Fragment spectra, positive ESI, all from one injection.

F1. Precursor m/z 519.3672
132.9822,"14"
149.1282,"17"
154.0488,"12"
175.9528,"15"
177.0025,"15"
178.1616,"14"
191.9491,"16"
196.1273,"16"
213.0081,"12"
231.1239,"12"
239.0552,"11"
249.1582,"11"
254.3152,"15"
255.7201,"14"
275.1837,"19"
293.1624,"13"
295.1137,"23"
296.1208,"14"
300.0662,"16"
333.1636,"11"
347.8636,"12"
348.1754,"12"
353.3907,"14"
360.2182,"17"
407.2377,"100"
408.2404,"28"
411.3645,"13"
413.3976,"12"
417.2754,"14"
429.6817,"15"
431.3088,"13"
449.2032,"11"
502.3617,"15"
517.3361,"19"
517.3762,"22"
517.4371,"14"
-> Tentative composition C29H52NaO6+. A better scan would help confirm this. It comes off at 517 s.

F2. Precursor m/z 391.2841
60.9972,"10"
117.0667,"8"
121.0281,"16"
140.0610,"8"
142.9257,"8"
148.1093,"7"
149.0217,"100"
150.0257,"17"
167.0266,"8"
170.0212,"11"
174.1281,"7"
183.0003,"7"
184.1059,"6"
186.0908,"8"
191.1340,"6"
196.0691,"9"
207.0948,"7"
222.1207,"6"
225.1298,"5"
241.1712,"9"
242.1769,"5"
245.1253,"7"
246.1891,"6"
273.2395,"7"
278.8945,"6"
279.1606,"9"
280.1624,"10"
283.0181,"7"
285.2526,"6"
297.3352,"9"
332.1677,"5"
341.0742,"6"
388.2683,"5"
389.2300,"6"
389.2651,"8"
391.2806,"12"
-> [M+H]+ of C24H38O4; a weak lead is Dioctyl Phthalate, CCCCCCCCOC(=O)c1ccccc1C(=O)OCCCCCCCC or something close to it. Class: Benzene and substituted derivatives. Estimated probability 0.56. It comes off at 484 s.

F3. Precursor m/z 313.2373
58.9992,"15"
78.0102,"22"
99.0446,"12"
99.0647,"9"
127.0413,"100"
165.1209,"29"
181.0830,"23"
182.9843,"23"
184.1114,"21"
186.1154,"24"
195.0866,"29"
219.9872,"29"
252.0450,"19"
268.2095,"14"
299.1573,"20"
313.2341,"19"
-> Tentative composition C18H33O4+. A better scan would help confirm this. Some main peaks are unassigned, so the spectrum may be mixed. It comes off at 429 s.

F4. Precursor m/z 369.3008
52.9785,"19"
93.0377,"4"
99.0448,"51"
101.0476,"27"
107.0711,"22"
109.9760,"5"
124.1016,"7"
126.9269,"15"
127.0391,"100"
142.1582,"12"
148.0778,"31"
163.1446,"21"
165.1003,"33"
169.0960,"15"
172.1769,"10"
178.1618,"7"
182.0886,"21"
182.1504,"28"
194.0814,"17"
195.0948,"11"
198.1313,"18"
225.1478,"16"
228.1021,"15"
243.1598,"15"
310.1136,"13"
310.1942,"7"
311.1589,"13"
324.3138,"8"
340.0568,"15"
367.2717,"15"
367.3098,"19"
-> Tentative composition C22H41O4+. Some main peaks are unassigned, so the spectrum may be mixed. It comes off at 484 s.

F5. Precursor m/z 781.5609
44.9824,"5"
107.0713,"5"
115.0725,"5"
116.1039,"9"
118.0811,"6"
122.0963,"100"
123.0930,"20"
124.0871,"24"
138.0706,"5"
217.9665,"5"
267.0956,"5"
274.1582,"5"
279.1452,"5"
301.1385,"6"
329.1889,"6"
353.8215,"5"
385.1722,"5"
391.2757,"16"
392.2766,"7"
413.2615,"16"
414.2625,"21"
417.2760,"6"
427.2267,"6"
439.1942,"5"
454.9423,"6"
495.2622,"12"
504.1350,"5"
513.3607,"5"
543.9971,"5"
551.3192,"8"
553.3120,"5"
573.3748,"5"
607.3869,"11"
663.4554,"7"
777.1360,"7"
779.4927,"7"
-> Tentative composition C48H77O8+. Another ion of the same compound would help confirm this. Some main peaks are unassigned, so the spectrum may be mixed. It comes off at 484 s.

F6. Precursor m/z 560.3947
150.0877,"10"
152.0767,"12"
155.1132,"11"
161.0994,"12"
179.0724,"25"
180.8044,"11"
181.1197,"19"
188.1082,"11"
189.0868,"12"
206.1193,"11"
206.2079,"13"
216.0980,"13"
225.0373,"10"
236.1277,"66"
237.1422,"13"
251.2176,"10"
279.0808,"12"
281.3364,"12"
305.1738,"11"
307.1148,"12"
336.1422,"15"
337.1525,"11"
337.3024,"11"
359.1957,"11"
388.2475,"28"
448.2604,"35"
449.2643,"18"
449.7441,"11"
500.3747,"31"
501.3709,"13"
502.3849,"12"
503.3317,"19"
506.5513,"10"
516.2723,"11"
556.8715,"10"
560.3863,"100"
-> Neutral losses: C2H4O2 to 500.3747. Tentative composition C31H55NNaO6+. A better scan would help confirm this. Estimated probability 0.74. It comes off at 478 s.

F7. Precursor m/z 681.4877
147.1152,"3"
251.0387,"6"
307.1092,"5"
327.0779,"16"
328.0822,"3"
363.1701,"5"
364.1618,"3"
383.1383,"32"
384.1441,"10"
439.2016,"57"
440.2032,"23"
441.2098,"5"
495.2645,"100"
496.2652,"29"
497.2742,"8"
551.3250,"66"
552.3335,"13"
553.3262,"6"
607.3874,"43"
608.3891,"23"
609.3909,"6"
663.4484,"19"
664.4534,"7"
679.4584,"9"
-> Tentative composition C42H67NO4P+. The selected precursor is its M+1 isotope peak. Estimated probability 0.76. It comes off at 497 s.

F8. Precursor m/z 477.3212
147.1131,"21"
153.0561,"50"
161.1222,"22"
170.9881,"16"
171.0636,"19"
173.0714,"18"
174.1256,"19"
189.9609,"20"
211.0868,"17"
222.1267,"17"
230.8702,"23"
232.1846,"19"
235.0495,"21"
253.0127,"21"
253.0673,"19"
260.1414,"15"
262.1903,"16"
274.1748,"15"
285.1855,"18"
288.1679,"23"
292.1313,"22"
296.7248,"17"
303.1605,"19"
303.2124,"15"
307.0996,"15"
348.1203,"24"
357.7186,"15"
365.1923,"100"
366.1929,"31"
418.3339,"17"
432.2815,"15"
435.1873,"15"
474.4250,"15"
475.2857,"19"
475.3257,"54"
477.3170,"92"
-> Tentative composition C26H46NaO6+. A better scan would help confirm this. It comes off at 474 s.

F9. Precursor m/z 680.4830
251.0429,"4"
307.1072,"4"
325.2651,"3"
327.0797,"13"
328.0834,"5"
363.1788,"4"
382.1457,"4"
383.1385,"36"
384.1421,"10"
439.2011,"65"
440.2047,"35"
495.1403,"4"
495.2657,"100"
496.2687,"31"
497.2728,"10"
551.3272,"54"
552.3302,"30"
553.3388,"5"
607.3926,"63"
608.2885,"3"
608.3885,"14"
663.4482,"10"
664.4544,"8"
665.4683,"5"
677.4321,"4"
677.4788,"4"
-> Peaks explained: 495.2657 C30H40O4P+, 439.2011 C26H32O4P+. [M+NH4]+ of C42H63O4P, probably Tris(2,4-di-tert-butylphenyl)phosphate, CC(C)(C)c1ccc(OP(=O)(Oc2ccc(C(C)(C)C)cc2C(C)(C)C)Oc2ccc(C(C)(C)C)cc2C(C)(C)C)c(C(C)(C)C)c1. Class: Organic phosphoric acids and derivatives. Estimated probability 0.83. It comes off at 504 s.
Possible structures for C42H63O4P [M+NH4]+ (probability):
Tris(2,4-di-tert-butylphenyl)phosphate, CC(C)(C)c1ccc(OP(=O)(Oc2ccc(C(C)(C)C)cc2C(C)(C)C)Oc2ccc(C(C)(C)C)cc2C(C)(C)C)c(C(C)(C)C)c1: 0.83
none of these: 0.17

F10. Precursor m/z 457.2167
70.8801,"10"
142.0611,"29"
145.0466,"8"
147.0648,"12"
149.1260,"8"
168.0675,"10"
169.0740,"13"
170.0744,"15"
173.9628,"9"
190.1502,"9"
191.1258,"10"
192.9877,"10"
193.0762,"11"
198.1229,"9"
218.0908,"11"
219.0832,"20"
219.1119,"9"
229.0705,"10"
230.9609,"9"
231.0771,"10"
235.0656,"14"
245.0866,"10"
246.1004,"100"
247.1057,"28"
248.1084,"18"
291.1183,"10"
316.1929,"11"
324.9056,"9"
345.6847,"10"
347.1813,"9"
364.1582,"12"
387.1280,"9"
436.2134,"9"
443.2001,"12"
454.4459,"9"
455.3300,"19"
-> Tentative composition C29H25N6+. A better scan would help confirm this. It comes off at 479 s.

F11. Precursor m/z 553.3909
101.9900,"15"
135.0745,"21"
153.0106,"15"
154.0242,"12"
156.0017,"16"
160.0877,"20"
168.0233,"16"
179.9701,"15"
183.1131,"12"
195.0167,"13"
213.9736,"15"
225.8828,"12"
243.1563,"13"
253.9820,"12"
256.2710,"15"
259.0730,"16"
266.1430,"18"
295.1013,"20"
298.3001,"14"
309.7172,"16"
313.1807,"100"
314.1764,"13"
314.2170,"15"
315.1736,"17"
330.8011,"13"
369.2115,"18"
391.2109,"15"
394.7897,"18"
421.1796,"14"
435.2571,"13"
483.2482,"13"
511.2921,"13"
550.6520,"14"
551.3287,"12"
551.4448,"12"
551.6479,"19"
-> Tentative composition C30H58NaO5S+. Another ion of the same compound would help confirm this. Some main peaks are unassigned, so the spectrum may be mixed. It comes off at 413 s.

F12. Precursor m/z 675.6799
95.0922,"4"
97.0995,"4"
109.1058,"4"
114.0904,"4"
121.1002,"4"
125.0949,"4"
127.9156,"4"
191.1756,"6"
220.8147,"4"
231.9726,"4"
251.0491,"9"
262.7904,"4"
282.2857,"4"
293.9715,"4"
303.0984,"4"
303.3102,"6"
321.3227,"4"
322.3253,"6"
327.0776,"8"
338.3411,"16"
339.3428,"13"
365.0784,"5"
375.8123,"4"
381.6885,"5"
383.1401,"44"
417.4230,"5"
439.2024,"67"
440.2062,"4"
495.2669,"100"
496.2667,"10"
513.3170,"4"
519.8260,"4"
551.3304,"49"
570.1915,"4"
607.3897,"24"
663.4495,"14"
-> Ion formula C44H87N2O2+; adduct and structure open. A better scan would help confirm this. Some main peaks are unassigned, so the spectrum may be mixed. It comes off at 498 s.

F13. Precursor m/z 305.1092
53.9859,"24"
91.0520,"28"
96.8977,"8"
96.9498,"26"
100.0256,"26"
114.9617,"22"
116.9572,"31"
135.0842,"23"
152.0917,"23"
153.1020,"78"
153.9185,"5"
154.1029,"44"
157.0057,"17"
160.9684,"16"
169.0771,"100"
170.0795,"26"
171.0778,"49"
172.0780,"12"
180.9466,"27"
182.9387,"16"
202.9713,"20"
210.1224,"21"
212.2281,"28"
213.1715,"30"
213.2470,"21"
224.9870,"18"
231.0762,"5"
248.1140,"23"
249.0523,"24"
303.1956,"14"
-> C12H21N2O3PS, seen as [M+H]+; assigned to diazinon, CCOP(=S)(OCC)Oc1cc(C)nc(C(C)C)n1. It comes off at 439 s.

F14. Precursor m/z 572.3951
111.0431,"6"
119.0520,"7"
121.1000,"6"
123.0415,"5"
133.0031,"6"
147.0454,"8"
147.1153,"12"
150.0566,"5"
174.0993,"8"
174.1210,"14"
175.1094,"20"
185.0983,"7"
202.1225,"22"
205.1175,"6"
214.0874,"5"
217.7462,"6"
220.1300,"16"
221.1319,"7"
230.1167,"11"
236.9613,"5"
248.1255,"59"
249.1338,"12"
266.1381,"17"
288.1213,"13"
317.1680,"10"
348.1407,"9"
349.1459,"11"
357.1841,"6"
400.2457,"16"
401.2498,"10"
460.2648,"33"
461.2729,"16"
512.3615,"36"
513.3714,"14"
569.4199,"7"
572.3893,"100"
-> Fragments: 460.2648 C24H39NNaO6+, 202.1225 C13H16NO+. Tentative composition C32H55NNaO6+. Estimated probability 0.51. It comes off at 484 s.

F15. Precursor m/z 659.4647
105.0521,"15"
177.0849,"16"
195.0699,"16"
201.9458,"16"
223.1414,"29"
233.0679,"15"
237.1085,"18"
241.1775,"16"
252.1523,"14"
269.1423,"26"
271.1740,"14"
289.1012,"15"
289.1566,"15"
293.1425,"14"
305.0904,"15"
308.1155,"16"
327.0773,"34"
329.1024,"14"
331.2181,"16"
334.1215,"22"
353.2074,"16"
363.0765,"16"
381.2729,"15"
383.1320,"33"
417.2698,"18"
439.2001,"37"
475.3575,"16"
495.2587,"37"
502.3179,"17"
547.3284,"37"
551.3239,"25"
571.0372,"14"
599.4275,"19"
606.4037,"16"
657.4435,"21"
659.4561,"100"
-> Tentative composition C36H64N2NaO7+. A better scan would help confirm this. Estimated probability 0.75. It comes off at 478 s.

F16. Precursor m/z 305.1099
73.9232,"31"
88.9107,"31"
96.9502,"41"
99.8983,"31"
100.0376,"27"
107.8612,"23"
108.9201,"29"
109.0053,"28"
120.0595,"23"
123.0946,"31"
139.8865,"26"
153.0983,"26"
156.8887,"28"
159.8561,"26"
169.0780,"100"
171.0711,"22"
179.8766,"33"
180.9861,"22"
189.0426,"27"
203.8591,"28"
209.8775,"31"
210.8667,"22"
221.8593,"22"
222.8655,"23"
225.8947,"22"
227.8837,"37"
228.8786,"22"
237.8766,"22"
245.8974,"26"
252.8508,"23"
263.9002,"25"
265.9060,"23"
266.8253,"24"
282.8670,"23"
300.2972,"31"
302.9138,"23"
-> Tentatively diazinon, CCOP(=S)(OCC)Oc1cc(C)nc(C(C)C)n1 (C12H21N2O3PS, [M+H]+). Some main peaks are unassigned, so the spectrum may be mixed. It comes off at 590 s.

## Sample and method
MS platform: maXis
Dose: 10 µM
Run type: standard
Extract: methanol
Dataset: NIH Pharmacologically Active Library
Repository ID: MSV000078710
